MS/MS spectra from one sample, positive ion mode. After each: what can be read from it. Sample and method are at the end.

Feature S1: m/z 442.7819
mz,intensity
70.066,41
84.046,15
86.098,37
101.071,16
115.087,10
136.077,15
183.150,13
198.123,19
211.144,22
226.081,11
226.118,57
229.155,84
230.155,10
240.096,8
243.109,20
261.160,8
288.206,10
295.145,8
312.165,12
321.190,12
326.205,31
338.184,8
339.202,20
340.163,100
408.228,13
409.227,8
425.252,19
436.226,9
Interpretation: Fragments with one fitting formula: 115.087 C5H11N2O+, 101.071 C4H9N2O+. Elutes at 4.2 min.

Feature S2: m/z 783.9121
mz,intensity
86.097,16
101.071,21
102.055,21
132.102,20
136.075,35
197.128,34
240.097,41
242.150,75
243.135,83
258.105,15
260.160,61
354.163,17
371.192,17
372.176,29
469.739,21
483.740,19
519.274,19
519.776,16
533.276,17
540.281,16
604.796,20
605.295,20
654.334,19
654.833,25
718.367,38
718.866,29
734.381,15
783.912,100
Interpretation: Fragments with one fitting formula: 102.055 C4H8NO2+, 101.071 C4H9N2O+, 86.097 C5H12N+. Elutes at 4.4 min.

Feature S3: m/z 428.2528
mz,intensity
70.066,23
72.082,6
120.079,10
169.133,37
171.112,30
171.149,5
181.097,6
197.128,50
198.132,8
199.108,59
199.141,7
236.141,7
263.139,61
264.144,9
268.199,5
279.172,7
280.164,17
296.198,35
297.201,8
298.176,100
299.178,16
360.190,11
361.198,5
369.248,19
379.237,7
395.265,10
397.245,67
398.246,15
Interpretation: Neutral losses: C5H8 to 360.190. Fragments with one fitting formula: 171.149 C9H19N2O+, 169.133 C9H17N2O+. Elutes at 4.4 min.

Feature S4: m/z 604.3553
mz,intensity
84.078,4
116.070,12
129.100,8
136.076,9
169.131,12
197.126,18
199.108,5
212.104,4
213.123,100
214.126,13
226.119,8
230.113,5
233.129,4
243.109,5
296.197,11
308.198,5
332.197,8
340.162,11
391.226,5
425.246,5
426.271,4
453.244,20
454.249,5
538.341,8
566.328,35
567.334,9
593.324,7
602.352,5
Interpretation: Fragments with one fitting formula: 136.076 C8H10NO+, 116.070 C5H10NO2+. Elutes at 4.5 min.

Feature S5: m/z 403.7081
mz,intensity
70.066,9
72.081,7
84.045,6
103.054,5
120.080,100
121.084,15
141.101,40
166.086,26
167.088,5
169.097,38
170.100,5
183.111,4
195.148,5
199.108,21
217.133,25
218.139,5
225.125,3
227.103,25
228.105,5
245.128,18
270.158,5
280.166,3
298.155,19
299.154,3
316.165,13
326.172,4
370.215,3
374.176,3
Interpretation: Fragments with one fitting formula: 120.080 C8H10N+, 72.081 C4H10N+, 70.066 C4H8N+. Elutes at 4.5 min.

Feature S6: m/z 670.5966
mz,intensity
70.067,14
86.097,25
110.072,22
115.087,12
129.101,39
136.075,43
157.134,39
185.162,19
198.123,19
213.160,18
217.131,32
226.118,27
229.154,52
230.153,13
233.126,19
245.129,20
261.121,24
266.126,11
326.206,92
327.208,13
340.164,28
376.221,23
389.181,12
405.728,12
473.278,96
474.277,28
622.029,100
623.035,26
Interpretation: Fragments with one fitting formula: 157.134 C8H17N2O+, 86.097 C5H12N+. Elutes at 4.6 min.

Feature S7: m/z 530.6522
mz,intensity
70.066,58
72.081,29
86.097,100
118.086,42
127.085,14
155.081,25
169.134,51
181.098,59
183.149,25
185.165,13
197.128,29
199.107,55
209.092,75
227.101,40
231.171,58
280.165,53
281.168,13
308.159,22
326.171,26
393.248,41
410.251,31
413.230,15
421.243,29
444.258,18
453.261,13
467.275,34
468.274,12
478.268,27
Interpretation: Fragments with one fitting formula: 169.134 C9H17N2O+, 118.086 C5H12NO2+, 86.097 C5H12N+, 72.081 C4H10N+, 70.066 C4H8N+. Elutes at 4.9 min.

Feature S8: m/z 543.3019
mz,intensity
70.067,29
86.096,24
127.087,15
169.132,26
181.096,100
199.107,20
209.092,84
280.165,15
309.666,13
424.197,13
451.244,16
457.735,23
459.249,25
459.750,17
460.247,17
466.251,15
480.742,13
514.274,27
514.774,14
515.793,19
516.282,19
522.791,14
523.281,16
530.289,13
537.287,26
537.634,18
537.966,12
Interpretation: Fragments with one fitting formula: 127.087 C6H11N2O+, 86.096 C5H12N+. Elutes at 4.9 min.

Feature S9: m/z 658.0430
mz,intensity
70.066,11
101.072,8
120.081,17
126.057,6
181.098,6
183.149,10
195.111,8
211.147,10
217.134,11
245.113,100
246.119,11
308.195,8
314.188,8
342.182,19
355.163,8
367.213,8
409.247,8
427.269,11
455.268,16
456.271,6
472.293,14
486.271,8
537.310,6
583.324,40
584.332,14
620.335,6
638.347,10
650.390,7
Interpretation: Fragments with one fitting formula: 120.081 C8H10N+. Elutes at 4.9 min.

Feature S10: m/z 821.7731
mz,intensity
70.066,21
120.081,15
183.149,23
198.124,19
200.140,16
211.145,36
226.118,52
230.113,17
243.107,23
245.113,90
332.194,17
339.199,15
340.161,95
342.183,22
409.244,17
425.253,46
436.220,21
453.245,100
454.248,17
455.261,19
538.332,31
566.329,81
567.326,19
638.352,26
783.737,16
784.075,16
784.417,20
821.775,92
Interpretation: Fragments with one fitting formula: 120.081 C8H10N+, 70.066 C4H8N+. Elutes at 5.0 min.

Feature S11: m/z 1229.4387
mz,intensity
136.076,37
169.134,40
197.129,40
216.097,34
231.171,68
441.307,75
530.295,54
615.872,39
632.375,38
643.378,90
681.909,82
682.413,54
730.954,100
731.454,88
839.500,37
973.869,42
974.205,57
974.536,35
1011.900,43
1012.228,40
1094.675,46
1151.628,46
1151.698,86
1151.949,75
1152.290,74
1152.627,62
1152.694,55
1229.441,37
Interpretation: Fragments with one fitting formula: 169.134 C9H17N2O+, 136.076 C8H10NO+. Elutes at 5.0 min.

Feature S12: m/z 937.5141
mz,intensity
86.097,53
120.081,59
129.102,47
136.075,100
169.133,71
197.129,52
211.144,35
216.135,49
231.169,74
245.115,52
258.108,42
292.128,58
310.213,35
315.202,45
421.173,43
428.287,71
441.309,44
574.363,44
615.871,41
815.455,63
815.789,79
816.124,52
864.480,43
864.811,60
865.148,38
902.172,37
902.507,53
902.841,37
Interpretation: Fragments with one fitting formula: 169.133 C9H17N2O+, 120.081 C8H10N+, 86.097 C5H12N+. Elutes at 5.1 min.

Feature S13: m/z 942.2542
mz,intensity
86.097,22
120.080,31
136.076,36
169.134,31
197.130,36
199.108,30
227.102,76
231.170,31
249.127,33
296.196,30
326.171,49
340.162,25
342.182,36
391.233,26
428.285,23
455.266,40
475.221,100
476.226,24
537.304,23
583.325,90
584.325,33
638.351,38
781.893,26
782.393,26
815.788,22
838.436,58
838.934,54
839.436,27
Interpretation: Fragments with one fitting formula: 169.134 C9H17N2O+, 136.076 C8H10NO+, 120.080 C8H10N+, 86.097 C5H12N+. Elutes at 5.1 min.

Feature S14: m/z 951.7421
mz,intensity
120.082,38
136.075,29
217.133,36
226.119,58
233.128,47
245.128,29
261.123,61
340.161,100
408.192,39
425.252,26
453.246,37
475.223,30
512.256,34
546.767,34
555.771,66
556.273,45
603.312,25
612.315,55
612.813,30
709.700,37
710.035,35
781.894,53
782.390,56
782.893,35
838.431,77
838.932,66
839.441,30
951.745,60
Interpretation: Fragments with one fitting formula: 120.082 C8H10N+. Elutes at 5.2 min.

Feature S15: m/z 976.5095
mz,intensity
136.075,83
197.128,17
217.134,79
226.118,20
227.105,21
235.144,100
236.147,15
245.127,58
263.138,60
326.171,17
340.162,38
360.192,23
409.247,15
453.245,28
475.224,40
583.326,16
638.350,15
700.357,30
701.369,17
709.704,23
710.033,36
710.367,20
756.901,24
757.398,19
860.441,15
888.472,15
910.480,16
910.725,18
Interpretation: Unassigned. Elutes at 5.2 min.

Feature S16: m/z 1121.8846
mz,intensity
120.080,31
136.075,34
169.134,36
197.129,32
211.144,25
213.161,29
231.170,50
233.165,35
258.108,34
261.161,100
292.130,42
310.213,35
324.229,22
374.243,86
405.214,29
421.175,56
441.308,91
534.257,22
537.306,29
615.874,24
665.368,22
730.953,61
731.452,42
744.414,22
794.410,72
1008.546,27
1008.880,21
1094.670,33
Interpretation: Fragments with one fitting formula: 169.134 C9H17N2O+, 120.080 C8H10N+. Elutes at 5.3 min.

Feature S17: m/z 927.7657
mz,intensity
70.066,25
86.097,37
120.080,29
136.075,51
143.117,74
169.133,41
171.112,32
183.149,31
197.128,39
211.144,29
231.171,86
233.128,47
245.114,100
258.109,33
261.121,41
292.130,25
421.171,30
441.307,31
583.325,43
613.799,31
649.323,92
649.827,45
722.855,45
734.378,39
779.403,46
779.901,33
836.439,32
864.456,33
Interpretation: Fragments with one fitting formula: 120.080 C8H10N+, 70.066 C4H8N+. Elutes at 5.3 min.

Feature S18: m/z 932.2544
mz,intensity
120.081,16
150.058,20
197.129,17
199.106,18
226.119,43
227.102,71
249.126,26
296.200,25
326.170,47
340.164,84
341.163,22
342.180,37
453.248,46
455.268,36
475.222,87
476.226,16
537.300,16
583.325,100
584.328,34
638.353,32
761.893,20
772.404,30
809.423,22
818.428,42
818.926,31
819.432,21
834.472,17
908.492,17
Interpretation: Fragments with one fitting formula: 120.081 C8H10N+. Elutes at 5.4 min.

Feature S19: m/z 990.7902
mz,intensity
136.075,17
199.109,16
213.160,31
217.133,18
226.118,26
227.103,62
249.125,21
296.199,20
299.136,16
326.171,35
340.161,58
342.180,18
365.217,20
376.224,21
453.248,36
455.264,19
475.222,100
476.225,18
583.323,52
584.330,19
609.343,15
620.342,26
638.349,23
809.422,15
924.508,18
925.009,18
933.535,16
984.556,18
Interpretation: No confident match or formula. Elutes at 5.5 min.

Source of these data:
Source given for the study: food fermentation metagenome
MS platform: maXis
Preparation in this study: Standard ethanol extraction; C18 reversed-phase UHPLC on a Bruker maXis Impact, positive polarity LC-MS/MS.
Sample: extract: ethanol; food category: Cheese_cow_semi_hard_or_soft; material: washed cheese; method: C18 RP-UHPLC, positive, maXis Impact
Data set: GFOP - Food - Plate7 cheese
MassIVE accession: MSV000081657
